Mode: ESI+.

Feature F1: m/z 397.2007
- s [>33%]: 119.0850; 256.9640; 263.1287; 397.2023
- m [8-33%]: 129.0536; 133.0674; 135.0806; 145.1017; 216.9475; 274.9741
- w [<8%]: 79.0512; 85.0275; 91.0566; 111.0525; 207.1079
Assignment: Tentative composition C24H29O5+. Retention time: 2.8 min.
Candidates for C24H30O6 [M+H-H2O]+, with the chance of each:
Dimethyldibenzylidene sorbitol, Cc1ccc(C2OC3COC(c4ccc(C)c(C)c4)OC3C(C(O)CO)O2)cc1C (0.18)
Cc1cc(C)cc(C2OC3COC(c4cc(C)cc(C)c4)OC3C(C(O)CO)O2)c1 (0.03)
not listed (0.79)
Peak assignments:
m/z 397.2023 C24H29O5+ (precursor)
m/z 263.1287 C15H19O4+ (C9H10O lost)
m/z 145.1017 C11H13+
m/z 135.0806 C9H11O+
m/z 119.0850 C9H11+

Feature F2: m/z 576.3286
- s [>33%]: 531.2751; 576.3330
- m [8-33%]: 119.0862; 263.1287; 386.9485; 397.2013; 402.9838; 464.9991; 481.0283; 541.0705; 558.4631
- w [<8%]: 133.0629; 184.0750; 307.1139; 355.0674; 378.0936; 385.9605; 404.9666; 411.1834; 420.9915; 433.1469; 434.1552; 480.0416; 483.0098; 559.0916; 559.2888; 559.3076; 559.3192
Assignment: Fragments with one fitting formula: 119.0862 C9H11+. Ranked ion formulas (unconfirmed): C28H51NO9P+ (43% of fragment height). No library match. Retention time: 2.9 min.

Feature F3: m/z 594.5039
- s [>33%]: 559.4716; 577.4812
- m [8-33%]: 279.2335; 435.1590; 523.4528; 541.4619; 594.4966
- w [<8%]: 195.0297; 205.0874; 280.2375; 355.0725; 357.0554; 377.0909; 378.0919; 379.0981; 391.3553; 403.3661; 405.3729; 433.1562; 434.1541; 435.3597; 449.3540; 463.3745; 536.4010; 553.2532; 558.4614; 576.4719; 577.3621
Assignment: C36H68NO5+; most likely C36H64O5 as [M+NH4]+. No structure assigned. Retention time: 2.9 min.
Peak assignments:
m/z 577.4812 C36H65O5+ (NH3 lost)
m/z 559.4716 C36H63O4+ (H2O + NH3 lost)
m/z 541.4619 C36H61O3+ (2 H2O + NH3 lost)
m/z 523.4528 C36H59O2+ (H9NO3 lost)
m/z 405.3729 C27H49O2+ (C9H19NO3 lost)
m/z 391.3553 C26H47O2+
m/z 279.2335 C18H31O2+

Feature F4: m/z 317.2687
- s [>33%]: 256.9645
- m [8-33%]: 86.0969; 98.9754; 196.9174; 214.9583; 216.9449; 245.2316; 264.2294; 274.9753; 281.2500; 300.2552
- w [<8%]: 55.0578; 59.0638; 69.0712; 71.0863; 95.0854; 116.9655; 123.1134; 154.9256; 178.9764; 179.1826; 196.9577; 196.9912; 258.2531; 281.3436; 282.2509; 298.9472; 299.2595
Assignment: Fragments with one fitting formula: 95.0854 C7H11+, 86.0969 C5H12N+, 71.0863 C5H11+. No confident formula. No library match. Retention time: 2.9 min.

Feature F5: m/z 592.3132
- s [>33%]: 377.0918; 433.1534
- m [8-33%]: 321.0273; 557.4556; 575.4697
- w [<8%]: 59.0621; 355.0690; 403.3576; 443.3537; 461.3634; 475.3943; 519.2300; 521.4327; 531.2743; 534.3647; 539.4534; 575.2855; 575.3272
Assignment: No confident formula. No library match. Retention time: 2.9 min.

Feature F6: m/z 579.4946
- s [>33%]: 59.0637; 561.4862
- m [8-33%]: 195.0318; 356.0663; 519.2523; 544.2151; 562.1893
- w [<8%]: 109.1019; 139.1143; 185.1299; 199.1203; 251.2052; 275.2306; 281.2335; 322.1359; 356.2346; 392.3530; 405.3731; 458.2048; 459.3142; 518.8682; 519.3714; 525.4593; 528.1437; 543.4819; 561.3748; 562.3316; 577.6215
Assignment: Neutral losses: H2O to 561.4862. Fragments with one fitting formula: 109.1019 C8H13+. No confident formula. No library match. Retention time: 2.9 min.

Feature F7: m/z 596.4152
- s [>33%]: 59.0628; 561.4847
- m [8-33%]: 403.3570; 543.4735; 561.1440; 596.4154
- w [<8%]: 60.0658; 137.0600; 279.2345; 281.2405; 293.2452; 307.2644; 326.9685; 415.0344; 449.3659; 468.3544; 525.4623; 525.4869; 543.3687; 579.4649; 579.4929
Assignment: The ion is C33H58NO8+. A better scan would help confirm this. Retention time: 3.0 min.

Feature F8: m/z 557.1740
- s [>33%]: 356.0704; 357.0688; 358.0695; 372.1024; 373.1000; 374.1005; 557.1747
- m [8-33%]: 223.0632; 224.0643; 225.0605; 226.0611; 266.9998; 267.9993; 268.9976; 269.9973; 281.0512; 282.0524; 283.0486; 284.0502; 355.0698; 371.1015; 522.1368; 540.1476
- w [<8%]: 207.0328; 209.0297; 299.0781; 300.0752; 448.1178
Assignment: Neutral losses: NH3 to 540.1476, H2O + NH3 to 522.1368. Ranked ion formulas (unconfirmed): C23H33N4O8S2+ (100% of fragment height); C31H29N2O6S+ (100% of fragment height). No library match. Retention time: 3.0 min.

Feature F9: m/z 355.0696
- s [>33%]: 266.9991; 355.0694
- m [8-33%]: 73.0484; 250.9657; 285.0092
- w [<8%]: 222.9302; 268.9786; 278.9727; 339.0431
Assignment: Reads as siloxane background ion. Retention time: 3.0 min.

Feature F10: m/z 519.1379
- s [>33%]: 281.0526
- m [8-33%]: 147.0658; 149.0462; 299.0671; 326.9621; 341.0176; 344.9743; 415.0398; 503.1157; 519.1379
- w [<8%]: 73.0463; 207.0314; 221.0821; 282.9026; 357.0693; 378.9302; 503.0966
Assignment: Reads as siloxane background ion. Retention time: 3.1 min.

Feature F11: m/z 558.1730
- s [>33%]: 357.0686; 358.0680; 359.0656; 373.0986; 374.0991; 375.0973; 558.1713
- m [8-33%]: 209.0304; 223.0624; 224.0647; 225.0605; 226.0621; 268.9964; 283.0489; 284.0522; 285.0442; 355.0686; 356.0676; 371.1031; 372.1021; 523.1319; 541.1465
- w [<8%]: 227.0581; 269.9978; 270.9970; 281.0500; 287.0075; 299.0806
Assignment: Neutral losses: NH3 to 541.1465. Ranked ion formulas (unconfirmed): C26H28N3O11+ (97% of fragment height). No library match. Retention time: 3.1 min.

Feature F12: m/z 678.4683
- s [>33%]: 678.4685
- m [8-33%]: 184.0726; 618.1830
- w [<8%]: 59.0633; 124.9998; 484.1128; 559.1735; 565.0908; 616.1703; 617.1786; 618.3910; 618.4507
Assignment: A weak lead: PC 27:1;O, C35H68NO9P, [M+H]+. Retention time: 3.1 min.
Peak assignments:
m/z 678.4685 C35H69NO9P+ (precursor)
m/z 184.0726 C5H15NO4P+

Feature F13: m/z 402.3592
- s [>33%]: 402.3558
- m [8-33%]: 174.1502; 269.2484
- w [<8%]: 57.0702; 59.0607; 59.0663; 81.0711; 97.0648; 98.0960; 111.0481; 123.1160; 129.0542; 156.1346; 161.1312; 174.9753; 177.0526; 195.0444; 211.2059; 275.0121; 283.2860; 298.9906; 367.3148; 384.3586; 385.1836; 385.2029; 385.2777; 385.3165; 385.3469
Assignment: Fragments with one fitting formula: 174.1502 C9H20NO2+, 98.0960 C6H12N+, 59.0607 C2H7N2+. Ranked ion formulas (unconfirmed): C23H48NO4+ (43% of fragment height). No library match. Retention time: 3.1 min.

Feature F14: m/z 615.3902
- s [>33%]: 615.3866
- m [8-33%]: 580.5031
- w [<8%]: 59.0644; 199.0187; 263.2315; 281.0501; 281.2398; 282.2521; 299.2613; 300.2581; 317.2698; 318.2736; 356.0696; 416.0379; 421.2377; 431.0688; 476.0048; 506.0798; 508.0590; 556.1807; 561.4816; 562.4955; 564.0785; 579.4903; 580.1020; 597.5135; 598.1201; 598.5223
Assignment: The ion is C34H56NaO8+. This ion alone may not settle the call. Retention time: 3.2 min.

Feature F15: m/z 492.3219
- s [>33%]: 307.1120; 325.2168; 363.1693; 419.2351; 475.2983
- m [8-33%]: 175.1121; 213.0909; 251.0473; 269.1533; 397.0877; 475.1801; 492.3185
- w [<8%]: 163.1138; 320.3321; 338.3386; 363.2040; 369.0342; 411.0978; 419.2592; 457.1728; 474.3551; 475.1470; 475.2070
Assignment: C28H47NO4P+; most likely C28H43O4P as [M+NH4]+. No structure assigned. Retention time: 3.2 min.

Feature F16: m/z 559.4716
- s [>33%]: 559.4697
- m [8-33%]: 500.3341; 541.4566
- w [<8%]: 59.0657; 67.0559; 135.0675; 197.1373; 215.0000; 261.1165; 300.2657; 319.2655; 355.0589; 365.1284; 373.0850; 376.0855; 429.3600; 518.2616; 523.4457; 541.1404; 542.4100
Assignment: Tentative composition C36H63O4+. Retention time: 3.2 min.

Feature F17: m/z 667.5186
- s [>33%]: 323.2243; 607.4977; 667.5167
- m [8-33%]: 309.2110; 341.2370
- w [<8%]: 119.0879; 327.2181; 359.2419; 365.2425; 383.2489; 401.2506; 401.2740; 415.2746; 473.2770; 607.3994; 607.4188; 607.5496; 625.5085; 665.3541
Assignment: Neutral losses: C2H2O to 625.5085, C2H4O2 to 607.4977. Ranked ion formulas (unconfirmed): C45H67N2O2+ (77% of fragment height). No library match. Retention time: 3.2 min.

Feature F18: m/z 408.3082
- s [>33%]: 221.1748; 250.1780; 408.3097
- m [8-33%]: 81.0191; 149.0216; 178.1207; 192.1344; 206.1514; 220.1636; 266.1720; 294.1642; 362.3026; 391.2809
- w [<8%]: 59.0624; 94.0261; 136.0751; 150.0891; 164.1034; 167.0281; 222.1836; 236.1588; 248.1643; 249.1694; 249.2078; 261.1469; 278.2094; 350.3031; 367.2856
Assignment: Neutral losses: CH2O2 to 362.3026. Ranked ion formulas (unconfirmed): C22H43NNaO4+ (84% of fragment height). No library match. Retention time: 3.3 min.

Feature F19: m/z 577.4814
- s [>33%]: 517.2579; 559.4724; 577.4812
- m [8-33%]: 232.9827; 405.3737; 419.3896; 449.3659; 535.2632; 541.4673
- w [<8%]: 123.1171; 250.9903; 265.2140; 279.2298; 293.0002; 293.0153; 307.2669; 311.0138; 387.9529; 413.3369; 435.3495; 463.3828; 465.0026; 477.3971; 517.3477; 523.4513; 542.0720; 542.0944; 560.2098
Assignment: Tentative composition C36H65O5+. A better scan would help confirm this. Retention time: 3.3 min.
Peak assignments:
m/z 577.4812 C36H65O5+ (precursor)
m/z 559.4724 C36H63O4+ (H2O lost)
m/z 523.4513 C36H59O2+ (3 H2O lost)
m/z 477.3971 C30H53O4+ (C6H12O lost)
m/z 449.3659 C28H49O4+ (C8H16O lost)
m/z 435.3495 C27H47O4+ (C9H18O lost)
m/z 419.3896 C28H51O2+ (C8H14O3 lost)
m/z 405.3737 C27H49O2+ (C9H16O3 lost)

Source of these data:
Run type: pooled QC
Method: positive ion mode
Dataset: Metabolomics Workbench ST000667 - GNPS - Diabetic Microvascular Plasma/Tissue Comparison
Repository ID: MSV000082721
